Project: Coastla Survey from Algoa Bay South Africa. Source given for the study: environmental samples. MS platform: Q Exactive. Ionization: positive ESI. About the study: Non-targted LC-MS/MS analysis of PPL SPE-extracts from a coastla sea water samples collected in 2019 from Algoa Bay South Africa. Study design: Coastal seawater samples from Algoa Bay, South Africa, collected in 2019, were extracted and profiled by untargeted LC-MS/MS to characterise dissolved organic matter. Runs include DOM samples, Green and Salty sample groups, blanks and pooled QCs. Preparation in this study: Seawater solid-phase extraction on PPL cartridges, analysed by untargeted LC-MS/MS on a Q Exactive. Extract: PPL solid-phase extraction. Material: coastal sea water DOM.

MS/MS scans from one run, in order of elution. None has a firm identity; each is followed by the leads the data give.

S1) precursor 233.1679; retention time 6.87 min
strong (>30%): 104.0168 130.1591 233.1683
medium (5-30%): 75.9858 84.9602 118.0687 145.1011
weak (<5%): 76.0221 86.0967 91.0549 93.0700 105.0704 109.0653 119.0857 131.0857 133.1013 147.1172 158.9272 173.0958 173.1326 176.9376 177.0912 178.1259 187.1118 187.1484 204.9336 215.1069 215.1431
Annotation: Ion formula probably C11H25N2OS+.
Peaks:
233.1683 C11H25N2OS+ (precursor)
178.1259 C8H20NOS+ loss of C3H5N
130.1591 C8H20N+
119.0857 C9H11+
118.0687 C5H12NS+
104.0168 C3H6NOS+
76.0221 C2H6NS+
75.9858 CH2NOS+

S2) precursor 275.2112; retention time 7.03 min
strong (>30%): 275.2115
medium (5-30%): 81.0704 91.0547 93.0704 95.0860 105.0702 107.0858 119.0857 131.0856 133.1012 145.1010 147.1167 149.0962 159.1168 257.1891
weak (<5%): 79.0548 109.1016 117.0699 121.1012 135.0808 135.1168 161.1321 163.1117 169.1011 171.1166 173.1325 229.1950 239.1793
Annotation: Low-mass fragments fit 173.1325 C13H17+, 171.1166 C13H15+, 163.1117 C11H15O+, 159.1168 C12H15+, 149.0962 C10H13O+, 147.1167 C11H15+, 145.1010 C11H13+, 135.1168 C10H15+, 135.0808 C9H11O+, 133.1012 C10H13+, 131.0856 C10H11+, 121.1012 C9H13+, 119.0857 C9H11+, 117.0699 C9H9+, 109.1016 C8H13+, 107.0858 C8H11+, 105.0702 C8H9+, 95.0860 C7H11+, 93.0704 C7H9+, 91.0547 C7H7+, 81.0704 C6H9+. Often a marker: 91.0547 (benzyl or tropylium); isomers are possible. Tentative formulas, best first: C17H27N2O+, score 0.49.

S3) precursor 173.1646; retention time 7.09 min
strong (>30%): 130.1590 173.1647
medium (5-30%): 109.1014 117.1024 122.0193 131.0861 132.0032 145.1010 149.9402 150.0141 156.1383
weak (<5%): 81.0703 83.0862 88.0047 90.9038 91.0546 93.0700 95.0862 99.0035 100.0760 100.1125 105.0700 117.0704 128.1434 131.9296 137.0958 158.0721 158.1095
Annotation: [M+H]+ of C9H20N2O; best candidate, uncertain: 1,1-dibutylurea, CCCCN(CCCC)C(N)=O. Likely class: Organic carbonic acids and derivatives.
Peaks:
173.1647 C9H21N2O+ (precursor)
156.1383 C9H18NO+ loss of NH3
130.1590 C8H20N+ loss of HNCO
117.1024 C5H13N2O+ loss of C4H8
109.1014 C8H13+ loss of CH8N2O
Structure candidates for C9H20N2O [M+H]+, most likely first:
52% 1,1-dibutylurea, CCCCN(CCCC)C(N)=O
48% something else

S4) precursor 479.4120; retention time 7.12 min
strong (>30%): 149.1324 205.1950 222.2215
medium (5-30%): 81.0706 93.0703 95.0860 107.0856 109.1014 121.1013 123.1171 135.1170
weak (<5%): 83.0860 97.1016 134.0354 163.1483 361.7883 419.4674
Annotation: Low-mass fragments fit 149.1324 C11H17+, 135.1170 C10H15+, 123.1171 C9H15+, 121.1013 C9H13+, 109.1014 C8H13+, 107.0856 C8H11+, 95.0860 C7H11+, 93.0703 C7H9+.

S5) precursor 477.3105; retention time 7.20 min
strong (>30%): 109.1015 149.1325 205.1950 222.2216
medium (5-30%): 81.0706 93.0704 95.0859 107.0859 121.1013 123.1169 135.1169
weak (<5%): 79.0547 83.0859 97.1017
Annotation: Ion formula probably C30H41N2O3+.
Peaks:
222.2216 C15H28N+
205.1950 C15H25+
149.1325 C11H17+
135.1169 C10H15+
123.1169 C9H15+
121.1013 C9H13+
109.1015 C8H13+
107.0859 C8H11+
95.0859 C7H11+
93.0704 C7H9+
81.0706 C6H9+

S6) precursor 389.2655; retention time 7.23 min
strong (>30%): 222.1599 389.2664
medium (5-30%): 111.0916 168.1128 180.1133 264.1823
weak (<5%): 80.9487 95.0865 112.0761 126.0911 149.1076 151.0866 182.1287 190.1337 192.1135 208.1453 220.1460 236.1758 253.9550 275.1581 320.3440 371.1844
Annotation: Ion formula probably C20H33N6O2+.
Peaks:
389.2664 C20H33N6O2+ (precursor)
264.1823 C13H22N5O+
222.1599 C12H20N3O+
182.1287 C9H16N3O+
180.1133 C9H14N3O+
168.1128 C8H14N3O+
151.0866 C8H11N2O+
111.0916 C6H11N2+

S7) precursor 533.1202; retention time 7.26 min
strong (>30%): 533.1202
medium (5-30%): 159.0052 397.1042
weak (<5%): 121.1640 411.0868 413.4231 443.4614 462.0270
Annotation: Tentatively O=C1c2ccc(O)cc2OC(c2ccc(O)cc2)C1C1C(=O)c2ccc(O)cc2OC1c1ccc(O)cc1 or a related isomer (C30H22O8, [M+Na]+).
Peaks:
533.1202 C30H22NaO8+ (precursor)
411.0868 C25H15O6+
397.1042 C23H18NaO5+
159.0052 C7H4NaO3+
Structure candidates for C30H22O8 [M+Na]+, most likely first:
17% O=C1c2ccc(O)cc2OC(c2ccc(O)cc2)C1C1C(=O)c2ccc(O)cc2OC1c1ccc(O)cc1
12% O=C(C=Cc1ccc(O)cc1)c1ccc2c(c1O)C(C(=O)c1ccc(O)cc1O)C(c1ccc(O)cc1)O2
6% O=C(C=Cc1ccc(O)cc1)c1cc2c(cc1O)OC(c1ccc(O)cc1)C2C(=O)c1ccc(O)cc1O
5% O=C(C=Cc1ccc2c(c1)C(C(=O)c1ccc(O)cc1O)C(c1ccc(O)cc1)O2)c1ccc(O)cc1O
60% something else

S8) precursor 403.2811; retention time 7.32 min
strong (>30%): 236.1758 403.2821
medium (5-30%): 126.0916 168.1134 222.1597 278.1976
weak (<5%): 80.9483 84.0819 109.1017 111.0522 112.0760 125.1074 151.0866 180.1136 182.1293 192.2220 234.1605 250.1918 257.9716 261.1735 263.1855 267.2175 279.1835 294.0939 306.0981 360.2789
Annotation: Low-mass fragments fit 168.1134 C8H14N3O+, 151.0866 C8H11N2O+, 126.0916 C7H12NO+, 125.1074 C7H13N2+, 112.0760 C6H10NO+. Tentative formulas, best first: C21H35N6O2+, score 0.17.
